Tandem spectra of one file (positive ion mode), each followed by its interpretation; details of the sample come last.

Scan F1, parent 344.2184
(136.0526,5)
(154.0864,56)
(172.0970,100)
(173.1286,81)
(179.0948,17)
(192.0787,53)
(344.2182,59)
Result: Ion formula probably C16H30N3O5+. A better scan would help confirm this. Estimated probability 0.81. Elutes at 55 s.
Peak assignments: m/z 154.0864 C8H12NO2+; m/z 172.0970 C8H14NO3+; m/z 173.1286 C8H17N2O2+; m/z 179.0948 C10H13NO2+•; m/z 344.2182 C16H30N3O5+ (precursor)

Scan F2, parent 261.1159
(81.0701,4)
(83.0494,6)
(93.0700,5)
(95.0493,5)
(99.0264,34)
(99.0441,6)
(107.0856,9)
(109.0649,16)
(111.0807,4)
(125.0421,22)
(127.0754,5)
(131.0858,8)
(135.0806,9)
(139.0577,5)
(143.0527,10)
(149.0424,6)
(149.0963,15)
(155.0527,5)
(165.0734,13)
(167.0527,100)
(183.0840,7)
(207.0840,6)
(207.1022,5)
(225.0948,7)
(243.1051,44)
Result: Ion formula probably C12H21O4S+. Estimated probability 0.72. Elutes at 150 s.
Peak assignments: m/z 81.0701 C6H9+; m/z 83.0494 C5H7O+; m/z 93.0700 C7H9+; m/z 95.0493 C6H7O+; m/z 99.0264 C5H7S+; m/z 99.0441 C5H7O2+; m/z 107.0856 C8H11+; m/z 109.0649 C7H9O+; m/z 111.0807 C7H11O+; m/z 125.0421 C7H9S+; m/z 127.0754 C7H11O2+; m/z 131.0858 C10H11+; m/z 139.0577 C8H11S+; m/z 143.0527 C7H11OS+; m/z 149.0424 C9H9S+; m/z 155.0527 C8H11OS+; m/z 165.0734 C10H13S+ (C2H8O4 lost); m/z 167.0527 C9H11OS+ (C3H10O3 lost); m/z 183.0840 C10H15OS+ (C2H6O3 lost); m/z 207.0840 C12H15OS+ (3 H2O lost); m/z 207.1022 C12H15O3+ (H6OS lost); m/z 225.0948 C12H17O2S+ (2 H2O lost); m/z 243.1051 C12H19O3S+ (H2O lost)

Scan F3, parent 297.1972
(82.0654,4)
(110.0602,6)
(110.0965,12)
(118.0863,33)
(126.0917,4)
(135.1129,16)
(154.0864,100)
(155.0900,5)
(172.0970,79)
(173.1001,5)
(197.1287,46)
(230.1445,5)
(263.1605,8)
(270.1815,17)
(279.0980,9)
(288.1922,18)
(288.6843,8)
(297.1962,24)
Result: Low-mass fragments fit 135.1129 C5H15N2O2+, 118.0863 C5H12NO2+, 110.0965 C7H12N+, 110.0602 C6H8NO+. No formula scored well. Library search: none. Elutes at 77 s.

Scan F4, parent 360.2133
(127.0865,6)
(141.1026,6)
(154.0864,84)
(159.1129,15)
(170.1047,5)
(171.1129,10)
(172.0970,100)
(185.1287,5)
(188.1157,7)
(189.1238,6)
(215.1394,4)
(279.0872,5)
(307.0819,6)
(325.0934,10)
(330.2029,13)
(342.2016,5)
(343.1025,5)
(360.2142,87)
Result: Ion formula probably C16H30N3O6+. Estimated probability 0.81. Elutes at 69 s.
Peak assignments: m/z 127.0865 C6H11N2O+; m/z 141.1026 C7H13N2O+; m/z 154.0864 C8H12NO2+; m/z 159.1129 C7H15N2O2+; m/z 171.1129 C8H15N2O2+; m/z 172.0970 C8H14NO3+; m/z 185.1287 C9H17N2O2+; m/z 189.1238 C8H17N2O3+; m/z 215.1394 C10H19N2O3+; m/z 330.2029 C15H28N3O5+ (CH2O lost); m/z 342.2016 C16H28N3O5+ (H2O lost); m/z 360.2142 C16H30N3O6+ (precursor)

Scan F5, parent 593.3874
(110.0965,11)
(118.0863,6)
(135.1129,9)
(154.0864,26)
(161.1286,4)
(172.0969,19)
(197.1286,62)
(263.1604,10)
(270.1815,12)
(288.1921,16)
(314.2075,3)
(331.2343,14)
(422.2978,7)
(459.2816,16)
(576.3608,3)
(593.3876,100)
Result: Low-mass fragments fit 172.0969 C8H14NO3+, 161.1286 C7H17N2O2+, 154.0864 C8H12NO2+, 135.1129 C5H15N2O2+, 118.0863 C5H12NO2+, 110.0965 C7H12N+. Formula candidates: C26H53N6O9+, score 0.16. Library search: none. Elutes at 54 s.

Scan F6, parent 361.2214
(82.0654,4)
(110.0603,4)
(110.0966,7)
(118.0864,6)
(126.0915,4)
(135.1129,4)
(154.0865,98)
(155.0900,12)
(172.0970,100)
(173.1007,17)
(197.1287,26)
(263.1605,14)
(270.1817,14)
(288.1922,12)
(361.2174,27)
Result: Low-mass fragments fit 172.0970 C8H14NO3+, 154.0865 C8H12NO2+, 118.0864 C5H12NO2+, 110.0966 C7H12N+. No formula scored well. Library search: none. Elutes at 125 s.

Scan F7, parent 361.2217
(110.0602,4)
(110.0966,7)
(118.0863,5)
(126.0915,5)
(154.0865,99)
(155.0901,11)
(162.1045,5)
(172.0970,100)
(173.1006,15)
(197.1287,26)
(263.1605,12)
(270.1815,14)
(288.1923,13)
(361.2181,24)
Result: Low-mass fragments fit 172.0970 C8H14NO3+, 154.0865 C8H12NO2+, 110.0966 C7H12N+. No formula scored well. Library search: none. Elutes at 46 s.

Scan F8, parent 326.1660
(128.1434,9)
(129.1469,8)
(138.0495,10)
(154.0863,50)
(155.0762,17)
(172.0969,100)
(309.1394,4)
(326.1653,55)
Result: No formula scored well. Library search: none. Elutes at 39 s.

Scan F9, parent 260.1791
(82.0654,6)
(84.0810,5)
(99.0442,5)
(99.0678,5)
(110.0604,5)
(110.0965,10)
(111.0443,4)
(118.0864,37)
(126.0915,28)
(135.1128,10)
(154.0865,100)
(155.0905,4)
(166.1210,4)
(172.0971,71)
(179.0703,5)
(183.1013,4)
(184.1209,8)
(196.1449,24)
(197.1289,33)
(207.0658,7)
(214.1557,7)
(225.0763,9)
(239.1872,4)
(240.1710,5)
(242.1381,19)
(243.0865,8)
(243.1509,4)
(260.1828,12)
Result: Low-mass fragments fit 126.0915 C7H12NO+, 110.0965 C7H12N+, 82.0654 C5H8N+. No formula scored well. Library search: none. Elutes at 58 s.

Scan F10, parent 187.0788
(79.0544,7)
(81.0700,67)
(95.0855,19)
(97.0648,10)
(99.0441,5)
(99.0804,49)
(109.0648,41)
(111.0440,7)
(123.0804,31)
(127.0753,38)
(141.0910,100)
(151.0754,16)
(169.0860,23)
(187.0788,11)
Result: Ion formula probably C9H15O2S+. Estimated probability 0.84. Elutes at 128 s.
Peak assignments: m/z 79.0544 C6H7+; m/z 81.0700 C6H9+; m/z 95.0855 C7H11+ (C2H4O2S lost); m/z 97.0648 C6H9O+ (C3H6OS lost); m/z 99.0441 C5H7O2+ (C4H8S lost); m/z 99.0804 C6H11O+ (C3H4OS lost); m/z 109.0648 C7H9O+ (C2H6OS lost); m/z 111.0440 C6H7O2+ (C3H8S lost); m/z 127.0753 C7H11O2+ (C2H4S lost); m/z 141.0910 C8H13O2+ (CH2S lost); m/z 151.0754 C9H11O2+ (H4S lost); m/z 187.0788 C9H15O2S+ (precursor)

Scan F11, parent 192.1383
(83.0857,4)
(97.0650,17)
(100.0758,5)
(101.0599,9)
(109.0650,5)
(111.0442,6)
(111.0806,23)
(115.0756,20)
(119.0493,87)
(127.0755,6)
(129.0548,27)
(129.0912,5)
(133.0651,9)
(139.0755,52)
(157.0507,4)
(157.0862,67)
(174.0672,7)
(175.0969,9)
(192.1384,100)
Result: The ion is C12H18NO+. Elutes at 94 s.

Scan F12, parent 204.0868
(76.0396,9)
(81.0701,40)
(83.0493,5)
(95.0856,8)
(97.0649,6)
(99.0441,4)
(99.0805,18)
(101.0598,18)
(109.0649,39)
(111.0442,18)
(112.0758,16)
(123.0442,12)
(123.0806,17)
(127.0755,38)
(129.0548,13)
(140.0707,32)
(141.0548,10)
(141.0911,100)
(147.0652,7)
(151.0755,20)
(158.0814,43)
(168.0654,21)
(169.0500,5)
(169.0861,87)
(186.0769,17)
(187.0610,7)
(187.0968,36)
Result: The ion is C8H14NO5+. Estimated probability 1.00. Elutes at 93 s.
Peak assignments: m/z 76.0396 C2H6NO2+; m/z 81.0701 C6H9+; m/z 83.0493 C5H7O+; m/z 95.0856 C7H11+; m/z 97.0649 C6H9O+; m/z 99.0441 C5H7O2+; m/z 99.0805 C6H11O+; m/z 101.0598 C5H9O2+; m/z 109.0649 C7H9O+ (CH5NO4 lost); m/z 111.0442 C6H7O2+ (C2H7NO3 lost); m/z 112.0758 C6H10NO+ (C2H4O4 lost); m/z 123.0442 C7H7O2+ (CH7NO3 lost); m/z 127.0755 C7H11O2+ (CH3NO3 lost); m/z 129.0548 C6H9O3+ (C2H5NO2 lost); m/z 140.0707 C7H10NO2+ (CH2O2 + H2O lost); m/z 141.0548 C7H9O3+ (CH5NO2 lost); m/z 147.0652 C6H11O4+ (C2H3NO lost); m/z 158.0814 C7H12NO3+ (CH2O2 lost); m/z 168.0654 C8H10NO3+ (2 H2O lost); m/z 169.0500 C8H9O4+ (H2O + NH3 lost); m/z 186.0769 C8H12NO4+ (H2O lost); m/z 187.0610 C8H11O5+ (NH3 lost)

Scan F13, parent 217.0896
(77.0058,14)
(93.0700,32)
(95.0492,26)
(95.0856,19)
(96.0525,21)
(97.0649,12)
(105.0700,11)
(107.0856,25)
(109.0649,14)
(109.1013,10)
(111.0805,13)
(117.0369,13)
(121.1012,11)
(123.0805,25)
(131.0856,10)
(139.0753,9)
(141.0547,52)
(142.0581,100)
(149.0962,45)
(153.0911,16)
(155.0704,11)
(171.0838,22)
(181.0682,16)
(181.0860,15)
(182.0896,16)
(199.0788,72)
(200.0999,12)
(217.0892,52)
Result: Ion formula probably C10H17O3S+. Estimated probability 0.72. Elutes at 192 s.
Peak assignments: m/z 77.0058 C2H5OS+; m/z 93.0700 C7H9+; m/z 95.0492 C6H7O+; m/z 95.0856 C7H11+; m/z 97.0649 C6H9O+; m/z 105.0700 C8H9+; m/z 107.0856 C8H11+; m/z 109.0649 C7H9O+; m/z 109.1013 C8H13+; m/z 111.0805 C7H11O+; m/z 117.0369 C5H9OS+; m/z 131.0856 C10H11+ (H6O3S lost); m/z 139.0753 C8H11O2+ (C2H6OS lost); m/z 141.0547 C7H9O3+ (C3H8S lost); m/z 153.0911 C9H13O2+ (CH4OS lost); m/z 155.0704 C8H11O3+ (C2H6S lost); m/z 171.0838 C9H15OS+ (CH2O2 lost); m/z 181.0682 C10H13OS+ (2 H2O lost); m/z 181.0860 C10H13O3+ (H4S lost); m/z 199.0788 C10H15O2S+ (H2O lost); m/z 217.0892 C10H17O3S+ (precursor)

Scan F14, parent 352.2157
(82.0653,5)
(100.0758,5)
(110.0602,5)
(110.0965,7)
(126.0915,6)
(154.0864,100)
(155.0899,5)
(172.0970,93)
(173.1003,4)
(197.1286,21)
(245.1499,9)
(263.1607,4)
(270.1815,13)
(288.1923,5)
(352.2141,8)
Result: Low-mass fragments fit 126.0915 C7H12NO+, 110.0965 C7H12N+. Formula candidates: C16H34NO5S+, score 0.13. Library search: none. Elutes at 133 s.

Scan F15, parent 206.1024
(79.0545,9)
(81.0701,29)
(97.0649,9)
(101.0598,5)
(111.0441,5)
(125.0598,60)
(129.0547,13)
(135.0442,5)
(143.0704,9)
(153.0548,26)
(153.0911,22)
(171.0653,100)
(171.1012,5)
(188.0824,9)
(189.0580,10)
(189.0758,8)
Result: Precursor loses H2O + NH3 to 171.0653. Low-mass fragments fit 153.0911 C9H13O2+, 143.0704 C7H11O3+, 129.0547 C6H9O3+, 101.0598 C5H9O2+, 97.0649 C6H9O+. No formula scored well. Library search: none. Elutes at 71 s.

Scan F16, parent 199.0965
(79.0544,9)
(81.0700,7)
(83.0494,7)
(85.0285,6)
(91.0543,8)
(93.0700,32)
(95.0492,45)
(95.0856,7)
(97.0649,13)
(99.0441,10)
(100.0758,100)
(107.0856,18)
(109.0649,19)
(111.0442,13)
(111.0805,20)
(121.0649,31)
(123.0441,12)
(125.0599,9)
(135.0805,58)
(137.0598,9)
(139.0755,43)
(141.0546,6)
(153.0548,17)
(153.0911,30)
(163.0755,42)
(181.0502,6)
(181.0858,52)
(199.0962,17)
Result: The ion is C10H15O4+. Estimated probability 1.00. Elutes at 85 s.
Peak assignments: m/z 79.0544 C6H7+; m/z 81.0700 C6H9+; m/z 83.0494 C5H7O+; m/z 85.0285 C4H5O2+; m/z 91.0543 C7H7+; m/z 93.0700 C7H9+; m/z 95.0492 C6H7O+; m/z 95.0856 C7H11+; m/z 97.0649 C6H9O+; m/z 99.0441 C5H7O2+; m/z 107.0856 C8H11+ (C2H4O4 lost); m/z 109.0649 C7H9O+ (C3H6O3 lost); m/z 111.0442 C6H7O2+ (C4H8O2 lost); m/z 111.0805 C7H11O+ (C3H4O3 lost); m/z 121.0649 C8H9O+ (C2H6O3 lost); m/z 123.0441 C7H7O2+ (C3H8O2 lost); m/z 125.0599 C7H9O2+ (C3H6O2 lost); m/z 137.0598 C8H9O2+ (C2H6O2 lost); m/z 139.0755 C8H11O2+ (C2H4O2 lost); m/z 141.0546 C7H9O3+ (C3H6O lost); m/z 153.0548 C8H9O3+ (C2H6O lost); m/z 153.0911 C9H13O2+ (CH2O2 lost); m/z 163.0755 C10H11O2+ (2 H2O lost); m/z 181.0858 C10H13O3+ (H2O lost); m/z 199.0962 C10H15O4+ (precursor)

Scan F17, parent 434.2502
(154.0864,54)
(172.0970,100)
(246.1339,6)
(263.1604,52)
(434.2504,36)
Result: Formula candidates: C19H36N3O8+, score 0.58. Assuming C19H36N3O8+: fragments: 263.1604 C11H23N2O5+, 246.1339 C11H20NO5+, 172.0970 C8H14NO3+, 154.0864 C8H12NO2+. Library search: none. Elutes at 124 s.

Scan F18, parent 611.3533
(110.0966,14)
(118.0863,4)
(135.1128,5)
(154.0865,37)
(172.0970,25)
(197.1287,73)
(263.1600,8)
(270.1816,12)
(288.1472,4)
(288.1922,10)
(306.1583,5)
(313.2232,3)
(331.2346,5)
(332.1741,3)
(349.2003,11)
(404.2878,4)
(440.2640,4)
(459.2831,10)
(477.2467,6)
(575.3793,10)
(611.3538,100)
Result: Low-mass fragments fit 172.0970 C8H14NO3+, 154.0865 C8H12NO2+, 135.1128 C5H15N2O2+, 118.0863 C5H12NO2+, 110.0966 C7H12N+. Formula candidates: C30H48N6NaO6+, score 0.21. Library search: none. Elutes at 129 s.

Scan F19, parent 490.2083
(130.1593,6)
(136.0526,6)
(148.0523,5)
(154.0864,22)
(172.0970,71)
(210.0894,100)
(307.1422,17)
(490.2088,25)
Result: Low-mass fragments fit 172.0970 C8H14NO3+, 154.0864 C8H12NO2+, 130.1593 C8H20N+. No formula scored well. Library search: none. Elutes at 169 s.

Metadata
Source given for the study: environmental samples
Instrument: Q Exactive
Study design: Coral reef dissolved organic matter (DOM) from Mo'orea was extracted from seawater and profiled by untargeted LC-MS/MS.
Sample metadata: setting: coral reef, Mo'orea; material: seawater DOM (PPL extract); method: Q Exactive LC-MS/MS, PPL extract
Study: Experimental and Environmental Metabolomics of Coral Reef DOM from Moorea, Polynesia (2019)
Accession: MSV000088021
